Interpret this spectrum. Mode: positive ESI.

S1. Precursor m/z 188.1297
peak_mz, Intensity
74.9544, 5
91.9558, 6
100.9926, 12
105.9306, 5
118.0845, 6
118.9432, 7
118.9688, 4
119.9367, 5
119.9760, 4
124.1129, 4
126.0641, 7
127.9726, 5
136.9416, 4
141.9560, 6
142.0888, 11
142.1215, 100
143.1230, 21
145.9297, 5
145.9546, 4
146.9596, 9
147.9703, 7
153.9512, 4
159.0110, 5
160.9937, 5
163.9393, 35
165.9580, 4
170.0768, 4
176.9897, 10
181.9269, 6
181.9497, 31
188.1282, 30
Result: The ion is C9H18NO3+. This scan alone may not settle the call. Eluted at 0.5 min.

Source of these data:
Source: Homo sapiens
MS platform: impact
Material: feces
Method: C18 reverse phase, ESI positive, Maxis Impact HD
Extract: ethanol-water (9:1)
Time: day 2
Clinical group: healthy
Project: Malawi Legume Study
Keywords: Stool, metabolomics
